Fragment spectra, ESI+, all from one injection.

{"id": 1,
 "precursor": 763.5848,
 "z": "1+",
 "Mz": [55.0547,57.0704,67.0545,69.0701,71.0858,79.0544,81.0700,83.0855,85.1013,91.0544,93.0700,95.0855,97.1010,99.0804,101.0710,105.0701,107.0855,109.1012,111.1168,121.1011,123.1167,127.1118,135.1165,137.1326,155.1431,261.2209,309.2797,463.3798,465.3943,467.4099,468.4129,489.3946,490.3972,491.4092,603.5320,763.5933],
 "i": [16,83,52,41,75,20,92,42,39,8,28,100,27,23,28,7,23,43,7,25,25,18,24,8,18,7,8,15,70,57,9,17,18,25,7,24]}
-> Small ions: 137.1326 C10H17+, 135.1165 C10H15+, 123.1167 C9H15+, 121.1011 C9H13+, 111.1168 C8H15+, 109.1012 C8H13+, 107.0855 C8H11+, 105.0701 C8H9+, 101.0710 C4H9N2O+, 97.1010 C7H13+, 95.0855 C7H11+, 93.0700 C7H9+, 91.0544 C7H7+, 85.1013 C6H13+, 83.0855 C6H11+, 81.0700 C6H9+, 79.0544 C6H7+, 71.0858 C5H11+, 69.0701 C5H9+, 67.0545 C5H7+, 57.0704 C4H9+, 55.0547 C4H7+. RT 3.7 min.

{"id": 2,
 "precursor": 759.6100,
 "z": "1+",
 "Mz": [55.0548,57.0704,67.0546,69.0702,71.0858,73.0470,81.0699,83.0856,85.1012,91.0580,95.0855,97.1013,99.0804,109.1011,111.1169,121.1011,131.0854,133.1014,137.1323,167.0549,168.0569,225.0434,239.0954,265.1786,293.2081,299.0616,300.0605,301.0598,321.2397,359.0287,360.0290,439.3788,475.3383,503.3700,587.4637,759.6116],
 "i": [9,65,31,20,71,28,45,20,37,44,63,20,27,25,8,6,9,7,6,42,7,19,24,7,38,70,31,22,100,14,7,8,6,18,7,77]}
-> Small ions: 137.1323 C10H17+, 133.1014 C10H13+, 131.0854 C10H11+, 121.1011 C9H13+, 111.1169 C8H15+, 109.1011 C8H13+, 97.1013 C7H13+, 95.0855 C7H11+, 85.1012 C6H13+, 83.0856 C6H11+, 81.0699 C6H9+, 71.0858 C5H11+, 69.0702 C5H9+, 67.0546 C5H7+, 57.0704 C4H9+, 55.0548 C4H7+. RT 3.7 min.

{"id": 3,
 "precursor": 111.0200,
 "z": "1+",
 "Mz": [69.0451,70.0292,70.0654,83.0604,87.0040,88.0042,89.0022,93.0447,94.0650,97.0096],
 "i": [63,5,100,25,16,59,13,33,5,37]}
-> Not annotated. RT 3.7 min.

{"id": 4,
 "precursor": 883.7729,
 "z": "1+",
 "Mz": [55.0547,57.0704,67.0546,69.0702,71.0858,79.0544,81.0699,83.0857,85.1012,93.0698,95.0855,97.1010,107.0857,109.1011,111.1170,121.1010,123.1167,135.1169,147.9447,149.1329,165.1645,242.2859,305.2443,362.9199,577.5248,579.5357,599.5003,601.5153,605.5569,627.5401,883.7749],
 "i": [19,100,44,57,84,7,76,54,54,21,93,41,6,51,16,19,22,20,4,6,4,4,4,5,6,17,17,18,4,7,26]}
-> C55H104NaO6+; most likely C55H104O6 as [M+Na]+. No structure assigned. (p = 0.85). RT 3.8 min.
Peak formulas, by exact mass: 883.7749: precursor; 601.5153: C37H70NaO4+; 599.5003: C37H68NaO4+; 305.2443: C18H34NaO2+; 149.1329: C11H17+; 135.1169: C10H15+; 123.1167: C9H15+; 121.1010: C9H13+; 111.1170: C8H15+; 109.1011: C8H13+; 107.0857: C8H11+; 97.1010: C7H13+; 95.0855: C7H11+; 93.0698: C7H9+; 85.1012: C6H13+; 83.0857: C6H11+; 81.0699: C6H9+; 79.0544: C6H7+; 71.0858: C5H11+; 69.0702: C5H9+; 67.0546: C5H7+; 57.0704: C4H9+; 55.0547: C4H7+

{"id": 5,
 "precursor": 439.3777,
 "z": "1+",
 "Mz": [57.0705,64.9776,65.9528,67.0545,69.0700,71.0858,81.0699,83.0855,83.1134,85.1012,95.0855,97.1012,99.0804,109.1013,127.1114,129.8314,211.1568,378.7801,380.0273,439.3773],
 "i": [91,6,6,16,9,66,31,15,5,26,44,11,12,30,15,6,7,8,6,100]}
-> C27H51O4+; most likely C27H52O5 as [M+H-H2O]+. No structure assigned. (p = 0.90). RT 3.8 min.
Peak formulas, by exact mass: 439.3773: precursor; 127.1114: C8H15O+; 109.1013: C8H13+; 99.0804: C6H11O+; 97.1012: C7H13+; 95.0855: C7H11+; 85.1012: C6H13+; 83.0855: C6H11+; 81.0699: C6H9+; 71.0858: C5H11+; 69.0700: C5H9+; 67.0545: C5H7+; 57.0705: C4H9+

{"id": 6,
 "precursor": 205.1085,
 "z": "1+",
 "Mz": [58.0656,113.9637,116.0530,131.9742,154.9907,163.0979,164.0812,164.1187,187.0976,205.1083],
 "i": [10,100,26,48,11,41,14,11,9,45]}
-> Mass differences fit C2H2O to 163.0979. Small ions: 58.0656 C3H8N+. RT 4.0 min.

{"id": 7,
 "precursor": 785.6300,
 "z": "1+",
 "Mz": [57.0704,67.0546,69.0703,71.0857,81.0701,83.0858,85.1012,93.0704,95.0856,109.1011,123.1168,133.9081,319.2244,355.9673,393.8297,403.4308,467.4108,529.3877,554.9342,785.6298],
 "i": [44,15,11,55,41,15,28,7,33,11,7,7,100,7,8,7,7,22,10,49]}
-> Small ions: 123.1168 C9H15+, 109.1011 C8H13+, 95.0856 C7H11+, 93.0704 C7H9+, 85.1012 C6H13+, 83.0858 C6H11+, 81.0701 C6H9+, 71.0857 C5H11+, 69.0703 C5H9+, 67.0546 C5H7+, 57.0704 C4H9+. RT 4.0 min.

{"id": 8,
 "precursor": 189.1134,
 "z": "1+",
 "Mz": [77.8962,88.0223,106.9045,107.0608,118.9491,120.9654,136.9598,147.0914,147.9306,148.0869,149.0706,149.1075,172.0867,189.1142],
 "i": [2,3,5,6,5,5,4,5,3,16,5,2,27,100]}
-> The ion is C10H13N4+. This scan alone may not settle the call. (p = 0.91). RT 4.1 min.
Peak formulas, by exact mass: 189.1142: precursor; 172.0867: C10H10N3+ (loss of NH3); 149.1075: C9H13N2+ (loss of CN2); 148.0869: C8H10N3+ (loss of C2H3N); 147.0914: C9H11N2+ (loss of CH2N2); 107.0608: C6H7N2+ (loss of C4H6N2)

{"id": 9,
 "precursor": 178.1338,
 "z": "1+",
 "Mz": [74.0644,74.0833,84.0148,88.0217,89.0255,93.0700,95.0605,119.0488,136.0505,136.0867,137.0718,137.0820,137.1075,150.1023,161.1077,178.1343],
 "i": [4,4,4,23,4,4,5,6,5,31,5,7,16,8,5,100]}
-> Tentative composition C10H16N3+. (p = 0.78). RT 4.1 min.
Peak formulas, by exact mass: 178.1343: precursor; 161.1077: C10H13N2+ (loss of NH3); 150.1023: C8H12N3+ (loss of C2H4); 137.1075: C8H13N2+ (loss of C2H3N); 136.0867: C7H10N3+ (loss of C3H6); 95.0605: C5H7N2+ (loss of C5H9N); 93.0700: C7H9+ (loss of C3H7N3)

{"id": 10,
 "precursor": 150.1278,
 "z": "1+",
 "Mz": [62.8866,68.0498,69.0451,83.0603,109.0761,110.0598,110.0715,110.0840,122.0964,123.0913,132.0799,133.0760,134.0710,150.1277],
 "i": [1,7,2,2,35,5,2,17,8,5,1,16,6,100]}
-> The ion is C10H16N+. RT 4.2 min.

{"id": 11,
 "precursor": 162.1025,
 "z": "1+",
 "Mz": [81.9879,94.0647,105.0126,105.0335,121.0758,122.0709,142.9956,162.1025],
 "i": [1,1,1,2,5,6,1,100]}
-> Tentative composition C9H12N3+. (p = 0.88). RT 4.3 min.
Peak formulas, by exact mass: 162.1025: precursor; 122.0709: C6H8N3+ (loss of C3H4); 121.0758: C7H9N2+ (loss of C2H3N); 94.0647: C6H8N+ (loss of C3H4N2)

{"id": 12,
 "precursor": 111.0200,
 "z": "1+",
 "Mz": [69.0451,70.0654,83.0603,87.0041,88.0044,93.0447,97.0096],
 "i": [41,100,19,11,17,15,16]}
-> Unknown. RT 4.3 min.

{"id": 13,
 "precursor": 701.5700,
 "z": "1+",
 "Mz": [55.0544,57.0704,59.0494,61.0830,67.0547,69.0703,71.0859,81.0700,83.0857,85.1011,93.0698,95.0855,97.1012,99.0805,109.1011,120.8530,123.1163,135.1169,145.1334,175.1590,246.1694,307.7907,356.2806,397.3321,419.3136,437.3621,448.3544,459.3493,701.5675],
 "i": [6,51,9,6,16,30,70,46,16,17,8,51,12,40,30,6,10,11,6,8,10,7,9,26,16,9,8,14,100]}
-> Tentative composition C42H78NaO6+. RT 4.5 min.
Peak formulas, by exact mass: 701.5675: precursor; 397.3321: C24H45O4+; 135.1169: C10H15+; 123.1163: C9H15+; 109.1011: C8H13+; 99.0805: C6H11O+; 97.1012: C7H13+; 95.0855: C7H11+; 93.0698: C7H9+; 85.1011: C6H13+; 83.0857: C6H11+; 81.0700: C6H9+; 71.0859: C5H11+; 69.0703: C5H9+; 67.0547: C5H7+; 59.0494: C3H7O+; 57.0704: C4H9+; 55.0544: C4H7+

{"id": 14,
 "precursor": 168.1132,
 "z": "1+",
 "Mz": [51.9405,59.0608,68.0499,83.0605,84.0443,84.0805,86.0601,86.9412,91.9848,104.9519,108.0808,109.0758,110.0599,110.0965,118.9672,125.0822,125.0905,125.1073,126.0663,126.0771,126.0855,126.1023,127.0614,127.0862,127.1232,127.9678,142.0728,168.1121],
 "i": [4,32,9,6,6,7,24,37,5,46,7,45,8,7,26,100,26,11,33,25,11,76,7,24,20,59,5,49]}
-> The ion is C8H14N3O+. This ion alone may not settle the call. RT 4.5 min.

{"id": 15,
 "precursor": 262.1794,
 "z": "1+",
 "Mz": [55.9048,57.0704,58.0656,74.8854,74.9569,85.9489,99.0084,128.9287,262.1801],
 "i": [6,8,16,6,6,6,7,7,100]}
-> Tentative composition C16H24NO2+. This scan alone may not settle the call. RT 4.6 min.

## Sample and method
Acquired on: Q Exactive
Method: C18 RP-UHPLC positive, Q Exactive
Run type: blank
Title: cheese cultures - Jan 2018
Keywords: cheese, bacteria, fungi, untargeted
